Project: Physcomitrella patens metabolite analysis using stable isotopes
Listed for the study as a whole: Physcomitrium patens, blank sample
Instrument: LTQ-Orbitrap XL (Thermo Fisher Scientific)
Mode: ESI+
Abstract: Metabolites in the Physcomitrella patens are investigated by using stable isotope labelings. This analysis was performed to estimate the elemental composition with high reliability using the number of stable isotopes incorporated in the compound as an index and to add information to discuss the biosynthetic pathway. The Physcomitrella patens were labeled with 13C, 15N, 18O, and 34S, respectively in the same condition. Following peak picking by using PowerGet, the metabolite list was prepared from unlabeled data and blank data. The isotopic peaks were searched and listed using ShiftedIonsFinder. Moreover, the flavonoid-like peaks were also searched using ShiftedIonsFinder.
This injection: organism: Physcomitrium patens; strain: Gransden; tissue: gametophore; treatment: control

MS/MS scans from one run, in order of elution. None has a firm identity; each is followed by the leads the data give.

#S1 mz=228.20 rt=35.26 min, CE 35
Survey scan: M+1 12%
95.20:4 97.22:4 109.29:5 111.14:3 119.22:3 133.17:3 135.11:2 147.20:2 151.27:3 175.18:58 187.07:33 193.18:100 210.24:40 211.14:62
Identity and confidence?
Ion formula probably C13H26NO2+. This scan alone may not settle the call.

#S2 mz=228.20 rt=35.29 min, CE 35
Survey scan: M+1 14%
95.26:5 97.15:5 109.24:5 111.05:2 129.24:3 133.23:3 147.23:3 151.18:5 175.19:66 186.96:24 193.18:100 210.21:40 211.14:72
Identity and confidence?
Ion formula probably C13H26NO2+. This scan alone may not settle the call.

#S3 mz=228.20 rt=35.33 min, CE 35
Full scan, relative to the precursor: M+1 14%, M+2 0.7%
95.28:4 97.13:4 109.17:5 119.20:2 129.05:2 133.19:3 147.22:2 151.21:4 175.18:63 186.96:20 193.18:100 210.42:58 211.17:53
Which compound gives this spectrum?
Ion formula probably C13H26NO2+. This scan alone may not settle the call.

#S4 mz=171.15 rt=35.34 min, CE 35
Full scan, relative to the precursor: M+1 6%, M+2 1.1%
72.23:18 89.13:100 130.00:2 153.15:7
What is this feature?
Ion formula probably C9H19N2O+. This spectrum alone may not be enough to confirm it.

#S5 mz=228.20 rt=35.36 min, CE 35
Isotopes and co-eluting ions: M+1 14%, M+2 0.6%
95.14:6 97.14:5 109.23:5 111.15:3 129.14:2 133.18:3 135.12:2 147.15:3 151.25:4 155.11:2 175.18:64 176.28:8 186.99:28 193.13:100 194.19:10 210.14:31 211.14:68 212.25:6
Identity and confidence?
Ion formula probably C13H26NO2+. This scan alone may not settle the call.

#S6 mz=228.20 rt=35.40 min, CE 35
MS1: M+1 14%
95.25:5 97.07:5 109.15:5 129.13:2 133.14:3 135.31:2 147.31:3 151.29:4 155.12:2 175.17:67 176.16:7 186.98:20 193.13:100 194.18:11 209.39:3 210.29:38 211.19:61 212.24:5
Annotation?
Ion formula probably C13H26NO2+. This scan alone may not settle the call.

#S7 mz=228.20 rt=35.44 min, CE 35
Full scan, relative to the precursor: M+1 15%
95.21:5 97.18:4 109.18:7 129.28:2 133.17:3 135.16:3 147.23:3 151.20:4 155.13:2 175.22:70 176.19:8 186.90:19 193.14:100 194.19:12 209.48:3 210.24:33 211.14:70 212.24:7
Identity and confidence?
Ion formula probably C13H26NO2+. This scan alone may not settle the call.

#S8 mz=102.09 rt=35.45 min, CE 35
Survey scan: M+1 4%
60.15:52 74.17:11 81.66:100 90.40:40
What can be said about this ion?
Ion formula probably C5H12NO+. This scan alone may not settle the call.
